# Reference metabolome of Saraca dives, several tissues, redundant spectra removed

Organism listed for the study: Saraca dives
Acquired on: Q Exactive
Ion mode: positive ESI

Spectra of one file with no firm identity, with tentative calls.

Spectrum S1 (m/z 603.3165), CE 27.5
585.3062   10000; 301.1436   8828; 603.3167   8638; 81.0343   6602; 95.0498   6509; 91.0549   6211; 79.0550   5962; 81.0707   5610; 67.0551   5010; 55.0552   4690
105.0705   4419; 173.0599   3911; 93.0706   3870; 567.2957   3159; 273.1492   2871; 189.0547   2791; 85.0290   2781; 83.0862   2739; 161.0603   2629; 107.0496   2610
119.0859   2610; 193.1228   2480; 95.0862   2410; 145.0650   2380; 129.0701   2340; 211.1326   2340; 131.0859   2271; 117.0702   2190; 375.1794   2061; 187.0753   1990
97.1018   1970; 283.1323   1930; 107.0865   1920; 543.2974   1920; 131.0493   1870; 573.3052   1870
Best ion formula, uncertain: C33H47O10+. (p = 0.81).
Fragment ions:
603.3167 = C33H47O10+ (precursor)
585.3062 = C33H45O9+
573.3052 = C32H45O9+
567.2957 = C33H43O8+
543.2974 = C31H43O8+
301.1436 = C18H21O4+
273.1492 = C17H21O3+
211.1326 = C12H19O3+
193.1228 = C12H17O2+
189.0547 = C11H9O3+
187.0753 = C12H11O2+
173.0599 = C11H9O2+
161.0603 = C10H9O2+
145.0650 = C10H9O+
131.0859 = C10H11+
131.0493 = C9H7O+
129.0701 = C10H9+
119.0859 = C9H11+
117.0702 = C9H9+
107.0865 = C8H11+
107.0496 = C7H7O+
105.0705 = C8H9+
97.1018 = C7H13+
95.0862 = C7H11+
95.0498 = C6H7O+
93.0706 = C7H9+
91.0549 = C7H7+
85.0290 = C4H5O2+
83.0862 = C6H11+
81.0707 = C6H9+
81.0343 = C5H5O+
79.0550 = C6H7+
67.0551 = C5H7+
55.0552 = C4H7+

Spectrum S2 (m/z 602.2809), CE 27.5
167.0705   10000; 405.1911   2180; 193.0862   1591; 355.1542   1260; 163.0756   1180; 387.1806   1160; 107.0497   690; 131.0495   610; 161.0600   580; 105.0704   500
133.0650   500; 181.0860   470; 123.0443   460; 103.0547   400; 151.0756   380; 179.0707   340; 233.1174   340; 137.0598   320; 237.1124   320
Tentatively COc1cc(CC(CO)C(COC2OC(CO)C(O)C(O)C2O)Cc2cc(OC)c(O)c(OC)c2)cc(OC)c1O or a related isomer (C28H40O13, [M+NH4]+). Likely class: Lignan glycosides. (p = 0.51).
Fragment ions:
405.1911 = C22H29O7+
193.0862 = C11H13O3+
181.0860 = C10H13O3+
167.0705 = C9H11O3+
163.0756 = C10H11O2+
161.0600 = C10H9O2+
133.0650 = C9H9O+
131.0495 = C9H7O+
123.0443 = C7H7O2+
107.0497 = C7H7O+
105.0704 = C8H9+
103.0547 = C8H7+
Structure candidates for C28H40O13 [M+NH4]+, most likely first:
COc1cc(CC(CO)C(COC2OC(CO)C(O)C(O)C2O)Cc2cc(OC)c(O)c(OC)c2)cc(OC)c1O (0.23)
COCC(Cc1cc(OC)c(O)c(OC)c1)C(COC1OC(CO)C(O)C(O)C1O)Cc1cc(O)c(O)c(OC)c1 (0.04)
COc1cc(CC(CO)C(CO)Cc2cc(OC)c(OC3OC(CO)C(O)C(O)C3O)c(OC)c2)cc(OC)c1O (0.03)
something else (0.70)

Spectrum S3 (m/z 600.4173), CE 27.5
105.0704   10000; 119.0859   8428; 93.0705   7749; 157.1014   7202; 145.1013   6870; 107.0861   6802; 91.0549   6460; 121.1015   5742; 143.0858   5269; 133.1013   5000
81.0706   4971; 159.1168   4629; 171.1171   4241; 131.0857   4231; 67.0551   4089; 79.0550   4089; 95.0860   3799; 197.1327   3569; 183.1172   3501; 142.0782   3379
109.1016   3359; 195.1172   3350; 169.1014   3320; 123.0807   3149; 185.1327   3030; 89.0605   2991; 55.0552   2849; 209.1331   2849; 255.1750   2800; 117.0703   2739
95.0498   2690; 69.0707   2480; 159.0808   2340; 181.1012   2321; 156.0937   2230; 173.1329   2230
Fragments with one fitting formula: 173.1329 C13H17+, 171.1171 C13H15+, 169.1014 C13H13+, 159.1168 C12H15+, 157.1014 C12H13+, 145.1013 C11H13+, 143.0858 C11H11+, 133.1013 C10H13+, 131.0857 C10H11+, 123.0807 C8H11O+, 121.1015 C9H13+, 119.0859 C9H11+, 117.0703 C9H9+, 109.1016 C8H13+, 107.0861 C8H11+, 105.0704 C8H9+, 95.0860 C7H11+, 95.0498 C6H7O+, 93.0705 C7H9+, 91.0549 C7H7+. No formula scored well. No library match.

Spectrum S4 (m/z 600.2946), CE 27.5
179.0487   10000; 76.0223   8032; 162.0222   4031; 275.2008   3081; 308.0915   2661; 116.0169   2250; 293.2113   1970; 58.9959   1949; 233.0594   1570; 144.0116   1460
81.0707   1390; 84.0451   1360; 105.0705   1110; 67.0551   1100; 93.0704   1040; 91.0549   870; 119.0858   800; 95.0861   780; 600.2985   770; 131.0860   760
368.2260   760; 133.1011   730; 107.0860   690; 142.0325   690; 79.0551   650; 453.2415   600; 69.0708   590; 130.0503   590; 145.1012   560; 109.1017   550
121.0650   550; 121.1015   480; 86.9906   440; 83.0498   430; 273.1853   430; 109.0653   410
Best ion formula, uncertain: C28H46N3O9S+. Likely class: Carboxylic acids and derivatives. (p = 0.86).
Fragment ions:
600.2985 = C28H46N3O9S+ (precursor)
453.2415 = C23H37N2O5S+
368.2260 = C20H34NO3S+
293.2113 = C18H29O3+
275.2008 = C18H27O2+
273.1853 = C18H25O2+
162.0222 = C5H8NO3S+
145.1012 = C11H13+
144.0116 = C5H6NO2S+
142.0325 = C6H8NOS+
133.1011 = C10H13+
131.0860 = C10H11+
130.0503 = C5H8NO3+
121.1015 = C9H13+
121.0650 = C8H9O+
119.0858 = C9H11+
116.0169 = C4H6NOS+
109.1017 = C8H13+
109.0653 = C7H9O+
107.0860 = C8H11+
105.0705 = C8H9+
95.0861 = C7H11+
93.0704 = C7H9+
91.0549 = C7H7+
86.9906 = C3H3OS+
84.0451 = C4H6NO+
83.0498 = C5H7O+
81.0707 = C6H9+
79.0551 = C6H7+
76.0223 = C2H6NS+
69.0708 = C5H9+
67.0551 = C5H7+
58.9959 = C2H3S+

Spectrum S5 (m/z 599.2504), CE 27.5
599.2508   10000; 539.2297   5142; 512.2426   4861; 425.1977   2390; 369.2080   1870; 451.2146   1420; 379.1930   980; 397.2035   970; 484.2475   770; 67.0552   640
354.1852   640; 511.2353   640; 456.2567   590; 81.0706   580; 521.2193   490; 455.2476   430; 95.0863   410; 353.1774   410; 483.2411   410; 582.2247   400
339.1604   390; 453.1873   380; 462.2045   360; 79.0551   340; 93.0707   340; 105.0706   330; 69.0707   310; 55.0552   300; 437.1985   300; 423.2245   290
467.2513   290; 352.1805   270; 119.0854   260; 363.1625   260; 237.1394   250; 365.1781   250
Losses from the precursor: C2H4O2 to 539.2297. Fragments with one fitting formula: 119.0854 C9H11+. Ranked ion formulas (unconfirmed): C33H35N4O7+ (score 0.50, explains 85%). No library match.

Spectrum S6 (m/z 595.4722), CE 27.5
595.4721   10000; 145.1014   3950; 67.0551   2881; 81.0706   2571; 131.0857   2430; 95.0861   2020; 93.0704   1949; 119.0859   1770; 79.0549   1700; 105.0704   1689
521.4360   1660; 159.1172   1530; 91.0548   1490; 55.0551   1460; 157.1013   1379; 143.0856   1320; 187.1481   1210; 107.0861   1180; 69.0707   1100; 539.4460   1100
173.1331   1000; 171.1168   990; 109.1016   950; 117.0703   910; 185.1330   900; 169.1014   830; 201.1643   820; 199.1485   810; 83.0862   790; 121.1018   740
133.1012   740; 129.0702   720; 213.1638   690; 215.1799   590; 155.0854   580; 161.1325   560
Best ion formula, uncertain: C39H63O4+.
Fragment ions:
595.4721 = C39H63O4+ (precursor)
539.4460 = C36H59O3+
521.4360 = C36H57O2+
215.1799 = C16H23+
213.1638 = C16H21+
201.1643 = C15H21+
199.1485 = C15H19+
187.1481 = C14H19+
185.1330 = C14H17+
173.1331 = C13H17+
171.1168 = C13H15+
169.1014 = C13H13+
161.1325 = C12H17+
159.1172 = C12H15+
157.1013 = C12H13+
155.0854 = C12H11+
145.1014 = C11H13+
143.0856 = C11H11+
133.1012 = C10H13+
131.0857 = C10H11+
129.0702 = C10H9+
121.1018 = C9H13+
119.0859 = C9H11+
117.0703 = C9H9+
109.1016 = C8H13+
107.0861 = C8H11+
105.0704 = C8H9+
95.0861 = C7H11+
93.0704 = C7H9+
91.0548 = C7H7+
83.0862 = C6H11+
81.0706 = C6H9+
79.0549 = C6H7+
69.0707 = C5H9+
67.0551 = C5H7+
55.0551 = C4H7+

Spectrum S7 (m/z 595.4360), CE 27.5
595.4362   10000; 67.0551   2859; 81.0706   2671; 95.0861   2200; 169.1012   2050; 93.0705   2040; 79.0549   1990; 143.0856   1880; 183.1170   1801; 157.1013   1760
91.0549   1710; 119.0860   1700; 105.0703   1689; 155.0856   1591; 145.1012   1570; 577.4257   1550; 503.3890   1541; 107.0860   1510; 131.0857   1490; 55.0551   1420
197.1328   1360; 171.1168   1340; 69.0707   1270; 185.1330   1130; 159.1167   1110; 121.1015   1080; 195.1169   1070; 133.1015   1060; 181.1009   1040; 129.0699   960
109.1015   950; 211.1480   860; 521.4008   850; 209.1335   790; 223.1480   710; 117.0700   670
Best ion formula, uncertain: C38H59O5+. (p = 0.84).
Fragment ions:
595.4362 = C38H59O5+ (precursor)
577.4257 = C38H57O4+
521.4008 = C35H53O3+
503.3890 = C35H51O2+
223.1480 = C17H19+
211.1480 = C16H19+
209.1335 = C16H17+
197.1328 = C15H17+
195.1169 = C15H15+
185.1330 = C14H17+
183.1170 = C14H15+
181.1009 = C14H13+
171.1168 = C13H15+
169.1012 = C13H13+
159.1167 = C12H15+
157.1013 = C12H13+
155.0856 = C12H11+
145.1012 = C11H13+
143.0856 = C11H11+
133.1015 = C10H13+
131.0857 = C10H11+
129.0699 = C10H9+
121.1015 = C9H13+
119.0860 = C9H11+
117.0700 = C9H9+
109.1015 = C8H13+
107.0860 = C8H11+
105.0703 = C8H9+
95.0861 = C7H11+
93.0705 = C7H9+
91.0549 = C7H7+
81.0706 = C6H9+
79.0549 = C6H7+
69.0707 = C5H9+
67.0551 = C5H7+
55.0551 = C4H7+

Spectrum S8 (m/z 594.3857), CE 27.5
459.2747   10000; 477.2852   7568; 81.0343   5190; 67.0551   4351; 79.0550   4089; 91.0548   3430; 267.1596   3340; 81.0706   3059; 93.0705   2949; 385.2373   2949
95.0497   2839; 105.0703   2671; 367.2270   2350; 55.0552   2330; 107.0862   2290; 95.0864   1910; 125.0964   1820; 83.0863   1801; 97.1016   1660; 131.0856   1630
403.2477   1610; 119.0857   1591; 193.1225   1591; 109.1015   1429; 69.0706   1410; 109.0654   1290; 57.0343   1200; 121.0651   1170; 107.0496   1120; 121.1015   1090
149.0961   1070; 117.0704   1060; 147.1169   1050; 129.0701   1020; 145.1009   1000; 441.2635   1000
Fragments with one fitting formula: 149.0961 C10H13O+, 147.1169 C11H15+, 145.1009 C11H13+, 131.0856 C10H11+, 129.0701 C10H9+, 125.0964 C8H13O+, 121.1015 C9H13+, 121.0651 C8H9O+, 119.0857 C9H11+, 117.0704 C9H9+, 109.1015 C8H13+, 109.0654 C7H9O+, 107.0862 C8H11+, 107.0496 C7H7O+, 105.0703 C8H9+, 97.1016 C7H13+, 95.0497 C6H7O+, 93.0705 C7H9+, 91.0548 C7H7+. No formula scored well. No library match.

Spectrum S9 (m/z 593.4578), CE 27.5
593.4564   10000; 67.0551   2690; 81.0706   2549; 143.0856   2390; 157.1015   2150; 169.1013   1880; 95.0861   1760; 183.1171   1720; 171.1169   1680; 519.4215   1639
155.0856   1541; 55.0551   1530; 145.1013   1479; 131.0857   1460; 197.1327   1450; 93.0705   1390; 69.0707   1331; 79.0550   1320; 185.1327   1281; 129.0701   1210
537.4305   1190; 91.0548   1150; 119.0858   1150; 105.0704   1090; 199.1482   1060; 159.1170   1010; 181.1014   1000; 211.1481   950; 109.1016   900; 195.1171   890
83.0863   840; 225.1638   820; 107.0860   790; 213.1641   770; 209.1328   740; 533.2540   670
Fragments with one fitting formula: 171.1169 C13H15+, 169.1013 C13H13+, 159.1170 C12H15+, 157.1015 C12H13+, 155.0856 C12H11+, 145.1013 C11H13+, 143.0856 C11H11+, 131.0857 C10H11+, 129.0701 C10H9+, 119.0858 C9H11+, 109.1016 C8H13+, 107.0860 C8H11+, 105.0704 C8H9+, 95.0861 C7H11+, 93.0705 C7H9+, 91.0548 C7H7+. No formula scored well. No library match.

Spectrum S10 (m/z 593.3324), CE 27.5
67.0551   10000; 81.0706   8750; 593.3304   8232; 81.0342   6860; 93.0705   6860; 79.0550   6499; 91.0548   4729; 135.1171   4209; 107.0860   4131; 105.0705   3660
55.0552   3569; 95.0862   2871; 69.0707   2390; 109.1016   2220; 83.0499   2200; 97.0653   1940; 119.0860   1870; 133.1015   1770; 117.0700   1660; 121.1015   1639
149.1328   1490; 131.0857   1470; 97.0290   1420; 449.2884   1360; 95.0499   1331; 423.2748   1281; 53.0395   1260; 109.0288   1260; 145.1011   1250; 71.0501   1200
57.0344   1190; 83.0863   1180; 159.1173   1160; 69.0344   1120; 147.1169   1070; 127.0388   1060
Fragments with one fitting formula: 159.1173 C12H15+, 149.1328 C11H17+, 147.1169 C11H15+, 145.1011 C11H13+, 135.1171 C10H15+, 133.1015 C10H13+, 131.0857 C10H11+, 127.0388 C6H7O3+, 121.1015 C9H13+, 119.0860 C9H11+, 117.0700 C9H9+, 109.1016 C8H13+, 109.0288 C6H5O2+, 107.0860 C8H11+, 105.0705 C8H9+, 97.0653 C6H9O+, 97.0290 C5H5O2+, 95.0862 C7H11+, 93.0705 C7H9+, 91.0548 C7H7+. No formula scored well. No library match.

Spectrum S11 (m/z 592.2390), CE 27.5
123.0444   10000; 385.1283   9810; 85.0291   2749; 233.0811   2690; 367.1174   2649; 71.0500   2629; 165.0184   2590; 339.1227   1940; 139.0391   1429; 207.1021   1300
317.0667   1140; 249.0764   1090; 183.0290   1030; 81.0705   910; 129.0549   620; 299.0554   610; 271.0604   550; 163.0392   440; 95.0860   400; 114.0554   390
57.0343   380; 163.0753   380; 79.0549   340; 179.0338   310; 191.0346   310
Best ion formula, uncertain: C29H38NO12+. (p = 0.83).
Fragment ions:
385.1283 = C21H21O7+
367.1174 = C21H19O6+
339.1227 = C20H19O5+
317.0667 = C16H13O7+
299.0554 = C16H11O6+
271.0604 = C15H11O5+
249.0764 = C13H13O5+
233.0811 = C13H13O4+
207.1021 = C12H15O3+
183.0290 = C8H7O5+
165.0184 = C8H5O4+
163.0392 = C9H7O3+
139.0391 = C7H7O3+
129.0549 = C6H9O3+
123.0444 = C7H7O2+
95.0860 = C7H11+
85.0291 = C4H5O2+
81.0705 = C6H9+
71.0500 = C4H7O+

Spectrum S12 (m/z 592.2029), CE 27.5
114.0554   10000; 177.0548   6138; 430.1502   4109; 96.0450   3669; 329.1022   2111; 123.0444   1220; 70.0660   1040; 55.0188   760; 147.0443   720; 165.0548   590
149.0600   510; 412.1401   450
Best ion formula, uncertain: C28H34NO13+. (p = 0.75).
Fragment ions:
430.1502 = C22H24NO8+
412.1401 = C22H22NO7+
329.1022 = C18H17O6+
177.0548 = C10H9O3+
165.0548 = C9H9O3+
149.0600 = C9H9O2+
147.0443 = C9H7O2+
123.0444 = C7H7O2+
114.0554 = C5H8NO2+
96.0450 = C5H6NO+
70.0660 = C4H8N+
55.0188 = C3H3O+

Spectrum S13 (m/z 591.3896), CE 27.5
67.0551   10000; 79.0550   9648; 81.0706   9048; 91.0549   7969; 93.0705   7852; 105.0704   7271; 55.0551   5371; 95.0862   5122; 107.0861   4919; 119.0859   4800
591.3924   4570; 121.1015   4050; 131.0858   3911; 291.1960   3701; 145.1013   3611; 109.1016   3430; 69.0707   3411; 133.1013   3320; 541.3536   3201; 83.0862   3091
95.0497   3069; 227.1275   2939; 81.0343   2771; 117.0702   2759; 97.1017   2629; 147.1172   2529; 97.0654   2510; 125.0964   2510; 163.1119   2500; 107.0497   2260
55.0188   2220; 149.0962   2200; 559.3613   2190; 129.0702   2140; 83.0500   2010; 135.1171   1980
Ion C34H55O8+, likely [M+H]+ of C34H54O8; structure open. (p = 0.81).
Fragment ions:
591.3924 = C34H55O8+ (precursor)
541.3536 = C33H49O6+
291.1960 = C18H27O3+
227.1275 = C12H19O4+
163.1119 = C11H15O+
149.0962 = C10H13O+
147.1172 = C11H15+
145.1013 = C11H13+
135.1171 = C10H15+
133.1013 = C10H13+
131.0858 = C10H11+
129.0702 = C10H9+
125.0964 = C8H13O+
121.1015 = C9H13+
119.0859 = C9H11+
117.0702 = C9H9+
109.1016 = C8H13+
107.0861 = C8H11+
107.0497 = C7H7O+
105.0704 = C8H9+
97.1017 = C7H13+
97.0654 = C6H9O+
95.0862 = C7H11+
95.0497 = C6H7O+
93.0705 = C7H9+
91.0549 = C7H7+
83.0862 = C6H11+
83.0500 = C5H7O+
81.0706 = C6H9+
81.0343 = C5H5O+
79.0550 = C6H7+
69.0707 = C5H9+
67.0551 = C5H7+
55.0551 = C4H7+
55.0188 = C3H3O+

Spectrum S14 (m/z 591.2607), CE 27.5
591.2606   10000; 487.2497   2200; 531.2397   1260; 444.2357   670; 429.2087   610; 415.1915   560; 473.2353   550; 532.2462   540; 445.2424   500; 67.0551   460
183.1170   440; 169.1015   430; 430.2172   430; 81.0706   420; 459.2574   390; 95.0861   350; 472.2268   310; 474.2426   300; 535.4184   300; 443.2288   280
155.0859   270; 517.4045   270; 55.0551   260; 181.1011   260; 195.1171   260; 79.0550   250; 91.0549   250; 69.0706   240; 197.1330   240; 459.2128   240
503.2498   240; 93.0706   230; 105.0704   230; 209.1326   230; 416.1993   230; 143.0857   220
Best ion formula, uncertain: C35H35N4O5+. (p = 0.56).
Fragment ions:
591.2606 = C35H35N4O5+ (precursor)
532.2462 = C33H32N4O3+•
531.2397 = C33H31N4O3+
474.2426 = C33H32NO2+
473.2353 = C31H29N4O+
472.2268 = C33H30NO2+
459.2574 = C33H33NO+•
430.2172 = C31H28NO+
429.2087 = C29H25N4+
209.1326 = C16H17+
197.1330 = C15H17+
195.1171 = C15H15+
183.1170 = C14H15+
181.1011 = C14H13+
169.1015 = C13H13+
155.0859 = C12H11+
143.0857 = C11H11+
105.0704 = C8H9+
95.0861 = C7H11+
93.0706 = C7H9+
91.0549 = C7H7+
81.0706 = C6H9+
79.0550 = C6H7+
69.0706 = C5H9+
67.0551 = C5H7+
55.0551 = C4H7+
Structure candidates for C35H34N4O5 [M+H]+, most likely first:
C=CC1=C(C)C2=NC1=CC1=NC(=Cc3[nH]c(c(=C(O)CC(=O)OC)c3C)=CC3=NC(=C2)C(C)=C3CCC(=O)O)C(C=C)=C1C (0.07)
C=Cc1c(C)c2cc3nc(c4c5nc(cc6[nH]c(cc1[nH]2)c(C)c6CC)C(C)=C5C(=O)OC(=O)C4)C1(CC1CC(=O)O)C3C (0.05)
something else (0.88)

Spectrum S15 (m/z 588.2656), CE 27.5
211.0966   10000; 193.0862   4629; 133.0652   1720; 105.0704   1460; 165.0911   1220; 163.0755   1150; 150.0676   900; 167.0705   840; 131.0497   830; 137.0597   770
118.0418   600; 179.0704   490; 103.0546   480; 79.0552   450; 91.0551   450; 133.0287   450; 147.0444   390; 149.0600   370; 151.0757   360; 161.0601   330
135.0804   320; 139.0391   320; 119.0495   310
Tentatively COc1cc(C(O)C(CO)Oc2c(OC)cc(CCCO)cc2OC)ccc1OC1OC(CO)C(O)C(O)C1O or a related isomer (C27H38O13, [M+NH4]+). Likely class: Lignan glycosides. (p = 0.52).
Fragment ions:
211.0966 = C11H15O4+
193.0862 = C11H13O3+
179.0704 = C10H11O3+
167.0705 = C9H11O3+
165.0911 = C10H13O2+
163.0755 = C10H11O2+
137.0597 = C8H9O2+
133.0652 = C9H9O+
133.0287 = C8H5O2+
131.0497 = C9H7O+
105.0704 = C8H9+
103.0546 = C8H7+
91.0551 = C7H7+
79.0552 = C6H7+

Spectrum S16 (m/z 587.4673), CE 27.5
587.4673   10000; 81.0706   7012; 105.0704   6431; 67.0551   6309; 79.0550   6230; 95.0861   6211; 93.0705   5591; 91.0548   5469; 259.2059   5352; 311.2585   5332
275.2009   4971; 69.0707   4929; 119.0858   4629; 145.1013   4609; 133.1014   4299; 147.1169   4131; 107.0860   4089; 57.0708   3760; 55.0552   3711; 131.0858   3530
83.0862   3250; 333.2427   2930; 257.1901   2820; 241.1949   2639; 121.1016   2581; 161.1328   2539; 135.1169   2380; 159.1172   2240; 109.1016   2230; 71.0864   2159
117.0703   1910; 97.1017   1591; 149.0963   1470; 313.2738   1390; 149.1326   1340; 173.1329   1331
Best ion formula, uncertain: C37H63O5+.
Fragment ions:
587.4673 = C37H63O5+ (precursor)
333.2427 = C21H33O3+
313.2738 = C19H37O3+
311.2585 = C19H35O3+
275.2009 = C18H27O2+
259.2059 = C18H27O+
257.1901 = C18H25O+
241.1949 = C18H25+
173.1329 = C13H17+
161.1328 = C12H17+
159.1172 = C12H15+
149.1326 = C11H17+
149.0963 = C10H13O+
147.1169 = C11H15+
145.1013 = C11H13+
135.1169 = C10H15+
133.1014 = C10H13+
131.0858 = C10H11+
121.1016 = C9H13+
119.0858 = C9H11+
117.0703 = C9H9+
109.1016 = C8H13+
107.0860 = C8H11+
105.0704 = C8H9+
97.1017 = C7H13+
95.0861 = C7H11+
93.0705 = C7H9+
91.0548 = C7H7+
83.0862 = C6H11+
81.0706 = C6H9+
79.0550 = C6H7+
71.0864 = C5H11+
69.0707 = C5H9+
67.0551 = C5H7+
57.0708 = C4H9+
55.0552 = C4H7+
